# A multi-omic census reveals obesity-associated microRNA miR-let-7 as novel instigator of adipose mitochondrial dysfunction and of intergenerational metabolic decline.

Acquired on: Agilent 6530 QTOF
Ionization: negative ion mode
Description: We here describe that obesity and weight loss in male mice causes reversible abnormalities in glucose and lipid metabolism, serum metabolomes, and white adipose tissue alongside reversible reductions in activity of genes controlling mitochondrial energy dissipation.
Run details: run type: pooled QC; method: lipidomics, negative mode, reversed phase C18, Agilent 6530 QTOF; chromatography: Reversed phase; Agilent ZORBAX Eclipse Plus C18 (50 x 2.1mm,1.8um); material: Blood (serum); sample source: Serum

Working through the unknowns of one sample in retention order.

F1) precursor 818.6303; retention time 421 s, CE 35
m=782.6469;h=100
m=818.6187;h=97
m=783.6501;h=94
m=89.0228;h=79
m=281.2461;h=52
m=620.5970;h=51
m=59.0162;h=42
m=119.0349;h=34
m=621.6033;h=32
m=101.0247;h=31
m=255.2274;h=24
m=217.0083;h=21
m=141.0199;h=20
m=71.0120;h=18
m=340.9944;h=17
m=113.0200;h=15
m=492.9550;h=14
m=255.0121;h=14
Ion formula C46H89ClNO8-; adduct and structure open. This ion alone may not settle the call.

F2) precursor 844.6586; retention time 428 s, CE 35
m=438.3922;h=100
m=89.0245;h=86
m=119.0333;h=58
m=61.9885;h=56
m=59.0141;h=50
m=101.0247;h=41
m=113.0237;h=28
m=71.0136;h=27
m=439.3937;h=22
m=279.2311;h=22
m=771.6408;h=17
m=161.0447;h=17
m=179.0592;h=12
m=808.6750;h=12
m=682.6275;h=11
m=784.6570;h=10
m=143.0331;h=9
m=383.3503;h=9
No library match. Formula: undetermined. Small ions: 113.0237 C5H5O3-, 101.0247 C4H5O3-, 89.0245 C3H5O3-, 71.0136 C3H3O2-, 59.0141 C2H3O2-.

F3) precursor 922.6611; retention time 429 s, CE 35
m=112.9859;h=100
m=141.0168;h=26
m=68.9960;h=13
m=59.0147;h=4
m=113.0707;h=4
Likely the lipid HexCer 42:2;O2 (C48H91NO8, [M+CF3COO]-). This ion alone may not settle the call. Estimated probability 0.87.
Peak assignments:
  112.9859 C2F3O2-
  68.9960 CF3-

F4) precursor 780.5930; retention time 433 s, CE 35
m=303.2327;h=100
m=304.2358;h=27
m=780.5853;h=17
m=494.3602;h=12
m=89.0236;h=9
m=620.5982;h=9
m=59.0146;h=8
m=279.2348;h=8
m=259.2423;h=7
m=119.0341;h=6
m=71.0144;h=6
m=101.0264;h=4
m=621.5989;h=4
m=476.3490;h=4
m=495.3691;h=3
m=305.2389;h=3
C45H83NO7P-; most likely C45H84NO7P as [M-H]-. No structure assigned. Likely class: Glycerophospholipids. Estimated probability 0.92.
Peak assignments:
  780.5853 precursor
  620.5982 C40H78NO3-
  494.3602 C25H53NO6P-
  303.2327 C20H31O2-
  259.2423 C19H31-
  119.0341 C4H7O4-
  89.0236 C3H5O3-
  71.0144 C3H3O2-
  59.0146 C2H3O2-

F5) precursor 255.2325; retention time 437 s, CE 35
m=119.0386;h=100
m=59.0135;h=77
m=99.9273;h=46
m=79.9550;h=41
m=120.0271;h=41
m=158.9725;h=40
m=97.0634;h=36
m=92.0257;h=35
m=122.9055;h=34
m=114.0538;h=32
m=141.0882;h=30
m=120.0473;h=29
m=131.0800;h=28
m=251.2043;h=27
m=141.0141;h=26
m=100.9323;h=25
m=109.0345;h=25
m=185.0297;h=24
Best ion formula, uncertain: C16H31O2-. Possibly formed in the source. Much of the strong signal is not assigned to this ion.

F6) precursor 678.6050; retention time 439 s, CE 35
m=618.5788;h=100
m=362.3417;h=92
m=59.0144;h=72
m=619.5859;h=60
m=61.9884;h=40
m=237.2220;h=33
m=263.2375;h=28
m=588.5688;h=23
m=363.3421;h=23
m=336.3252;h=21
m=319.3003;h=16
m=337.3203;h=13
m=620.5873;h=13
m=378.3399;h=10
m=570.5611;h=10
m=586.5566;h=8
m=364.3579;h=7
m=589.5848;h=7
Ion formula C42H80NO5-; adduct and structure open. Likely class: Sphingolipids. Estimated probability 1.00.
Peak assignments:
  586.5566 C39H72NO2- (C3H8O3 lost)
  570.5611 C39H72NO-
  364.3579 C24H46NO-
  362.3417 C24H44NO-
  319.3003 C22H39O-
  263.2375 C18H31O-
  237.2220 C16H29O-
  59.0144 C2H3O2-

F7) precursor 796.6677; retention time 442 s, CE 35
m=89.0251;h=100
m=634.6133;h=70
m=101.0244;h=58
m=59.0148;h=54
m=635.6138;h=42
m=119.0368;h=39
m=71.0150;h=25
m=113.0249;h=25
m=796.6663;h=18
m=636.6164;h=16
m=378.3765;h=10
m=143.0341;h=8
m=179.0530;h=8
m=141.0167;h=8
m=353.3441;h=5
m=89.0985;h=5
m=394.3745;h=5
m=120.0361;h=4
Best ion formula, uncertain: C47H90NO8-. This ion alone may not settle the call. Estimated probability 0.53.
Peak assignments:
  796.6663 precursor
  635.6138 C45H79O-
  634.6133 C41H80NO3-
  143.0341 C6H7O4-
  119.0368 C7H5NO-•
  113.0249 C5H5O3-
  101.0244 C4H5O3-
  89.0251 C3H5O3-
  59.0148 C2H3O2-

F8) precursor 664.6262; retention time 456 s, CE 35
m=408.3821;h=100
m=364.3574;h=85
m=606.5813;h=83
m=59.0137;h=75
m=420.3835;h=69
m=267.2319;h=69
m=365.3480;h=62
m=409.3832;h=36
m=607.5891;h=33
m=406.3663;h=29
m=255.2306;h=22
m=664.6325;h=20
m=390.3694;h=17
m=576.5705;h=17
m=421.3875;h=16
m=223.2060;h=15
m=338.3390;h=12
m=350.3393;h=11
Ion formula C42H82NO4-; adduct and structure open. Likely class: Sphingolipids. This ion alone may not settle the call. Estimated probability 0.92.
Peak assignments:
  664.6325 precursor
  606.5813 C39H76NO3- (C3H6O lost)
  576.5705 C38H74NO2- (C4H8O2 lost)
  420.3835 C27H50NO2-
  364.3574 C24H46NO-
  267.2319 C17H31O2-
  223.2060 C15H27O-
  59.0137 C2H3O2-

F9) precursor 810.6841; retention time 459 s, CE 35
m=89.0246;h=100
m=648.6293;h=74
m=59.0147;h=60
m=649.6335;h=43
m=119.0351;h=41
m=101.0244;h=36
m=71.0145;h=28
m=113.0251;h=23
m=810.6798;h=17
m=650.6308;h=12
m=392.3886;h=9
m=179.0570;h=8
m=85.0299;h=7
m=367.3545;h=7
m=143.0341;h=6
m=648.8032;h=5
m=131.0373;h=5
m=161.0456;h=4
C48H92NO8-; most likely C48H93NO8 as [M-H]-. No structure assigned. Estimated probability 0.84.
Peak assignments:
  810.6798 precursor
  648.6293 C42H82NO3-
  392.3886 C26H50NO-
  161.0456 C6H9O5-
  143.0341 C6H7O4-
  119.0351 C4H7O4-
  113.0251 C5H5O3-
  101.0244 C4H5O3-
  89.0246 C3H5O3-
  85.0299 C4H5O2-
  71.0145 C3H3O2-
  59.0147 C2H3O2-

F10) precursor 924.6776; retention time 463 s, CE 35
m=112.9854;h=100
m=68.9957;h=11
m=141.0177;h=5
Likely the lipid HexCer 42:1;O2 (C48H93NO8, [M+CF3COO]-). This ion alone may not settle the call. Estimated probability 0.80.
Peak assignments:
  112.9854 C2F3O2-
  68.9957 CF3-

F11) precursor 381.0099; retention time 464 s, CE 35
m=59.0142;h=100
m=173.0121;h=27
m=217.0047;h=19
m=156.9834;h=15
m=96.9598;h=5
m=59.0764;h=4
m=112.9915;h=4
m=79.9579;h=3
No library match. Tentative formulas, best first: C10H14N4O6PS2- (score 0.25, explains 81%). Small ions: 59.0142 C2H3O2-.

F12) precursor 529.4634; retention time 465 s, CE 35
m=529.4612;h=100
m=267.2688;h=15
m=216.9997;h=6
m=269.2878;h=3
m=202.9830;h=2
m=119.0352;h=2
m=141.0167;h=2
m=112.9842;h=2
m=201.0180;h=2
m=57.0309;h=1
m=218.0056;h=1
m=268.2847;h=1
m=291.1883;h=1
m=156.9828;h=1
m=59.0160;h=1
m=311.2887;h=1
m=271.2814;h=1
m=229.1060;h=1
Best ion formula, uncertain: C35H61O3-.

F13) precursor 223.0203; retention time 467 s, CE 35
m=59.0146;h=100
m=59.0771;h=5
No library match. Tentative formulas, best first: C7H12O4PS- (score 0.27, explains 59%).

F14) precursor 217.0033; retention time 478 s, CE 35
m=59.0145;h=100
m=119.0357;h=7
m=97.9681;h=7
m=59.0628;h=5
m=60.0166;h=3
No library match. Tentative formulas, best first: C4H11O6P2- (score 0.66, explains 58%); C5H5N4O4S- (score 0.20, explains 69%). If right, neutral C4H12O6P2, [M-H]-. Small ions: 59.0145 C2H3O2-.

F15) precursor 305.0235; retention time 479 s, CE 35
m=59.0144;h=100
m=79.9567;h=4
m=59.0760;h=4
Probably not a sample metabolite as such: salt cluster ion, C8H12O8Na3-. Estimated probability 0.97.

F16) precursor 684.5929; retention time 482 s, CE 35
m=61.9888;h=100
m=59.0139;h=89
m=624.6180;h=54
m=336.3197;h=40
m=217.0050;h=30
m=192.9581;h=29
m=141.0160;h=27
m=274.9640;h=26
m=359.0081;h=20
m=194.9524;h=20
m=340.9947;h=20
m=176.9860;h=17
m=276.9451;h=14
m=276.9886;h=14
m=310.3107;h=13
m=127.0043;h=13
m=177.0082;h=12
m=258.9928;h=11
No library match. Formula: undetermined. Small ions: 127.0043 C5H3O4-, 59.0139 C2H3O2-.

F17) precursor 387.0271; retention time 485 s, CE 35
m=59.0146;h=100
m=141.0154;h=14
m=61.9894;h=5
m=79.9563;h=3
Probably not a sample metabolite as such: salt cluster ion, C10H15O10Na4-. Estimated probability 0.80.

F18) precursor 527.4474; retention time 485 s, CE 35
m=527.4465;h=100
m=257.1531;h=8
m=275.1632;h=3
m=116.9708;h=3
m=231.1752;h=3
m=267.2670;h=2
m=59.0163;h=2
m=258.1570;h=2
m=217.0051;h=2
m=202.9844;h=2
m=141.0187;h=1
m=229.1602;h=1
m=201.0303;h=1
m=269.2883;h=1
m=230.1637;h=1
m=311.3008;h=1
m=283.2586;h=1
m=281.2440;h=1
Best ion formula, uncertain: C35H59O3-. The call may need more than this one scan.

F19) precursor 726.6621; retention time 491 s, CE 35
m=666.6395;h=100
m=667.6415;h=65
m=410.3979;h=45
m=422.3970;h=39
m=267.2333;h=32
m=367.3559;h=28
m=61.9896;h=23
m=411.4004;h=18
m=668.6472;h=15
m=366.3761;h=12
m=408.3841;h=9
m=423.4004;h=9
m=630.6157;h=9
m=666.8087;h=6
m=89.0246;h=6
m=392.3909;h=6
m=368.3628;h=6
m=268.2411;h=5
Best ion formula, uncertain: C44H88NO6-. This ion alone may not settle the call.

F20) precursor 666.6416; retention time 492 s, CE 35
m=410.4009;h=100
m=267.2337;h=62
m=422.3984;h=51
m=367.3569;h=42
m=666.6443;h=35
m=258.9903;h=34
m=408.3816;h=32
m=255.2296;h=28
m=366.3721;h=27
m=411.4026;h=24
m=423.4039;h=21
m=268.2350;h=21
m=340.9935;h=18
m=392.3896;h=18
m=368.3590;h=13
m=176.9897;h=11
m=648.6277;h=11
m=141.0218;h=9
Tentatively the lipid Cer 42:0;O3 (C42H85NO4, [M-H]-). A better scan would help confirm this. Estimated probability 0.61.
Peak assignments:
  666.6443 precursor
  648.6277 C42H82NO3- (H2O lost)
  422.3984 C27H52NO2-
  410.4009 C26H52NO2-
  392.3896 C26H50NO-
  367.3569 C24H47O2-
  267.2337 C17H31O2-

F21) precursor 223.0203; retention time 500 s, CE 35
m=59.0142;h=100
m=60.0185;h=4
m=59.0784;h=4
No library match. Tentative formulas, best first: C5H7N2O8- (score 0.40, explains 69%); C7H12O4PS- (score 0.26, explains 68%).

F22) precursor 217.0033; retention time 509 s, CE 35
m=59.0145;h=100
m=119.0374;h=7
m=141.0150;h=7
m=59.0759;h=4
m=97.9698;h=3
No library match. Tentative formulas, best first: C5H5N4O4S- (score 0.42, explains 62%); C4H11O6P2- (score 0.35, explains 51%). Small ions: 59.0145 C2H3O2-.

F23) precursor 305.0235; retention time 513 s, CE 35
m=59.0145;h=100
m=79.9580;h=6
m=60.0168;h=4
Probably not a sample metabolite as such: salt cluster ion, C8H12O8Na3-. Estimated probability 0.97.

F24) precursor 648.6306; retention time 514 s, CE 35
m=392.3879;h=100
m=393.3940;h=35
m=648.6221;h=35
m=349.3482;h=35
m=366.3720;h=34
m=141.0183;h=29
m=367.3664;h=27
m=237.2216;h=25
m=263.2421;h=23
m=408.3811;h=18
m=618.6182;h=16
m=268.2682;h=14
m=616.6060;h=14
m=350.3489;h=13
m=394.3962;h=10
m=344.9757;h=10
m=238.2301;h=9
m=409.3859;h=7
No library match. Formula: undetermined. Precursor loses CH2O to 618.6182, CH4O to 616.6060.

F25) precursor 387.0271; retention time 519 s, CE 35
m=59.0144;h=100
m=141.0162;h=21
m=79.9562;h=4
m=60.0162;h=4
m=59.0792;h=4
Probably not a sample metabolite as such: salt cluster ion, C10H15O10Na4-. Estimated probability 0.80.
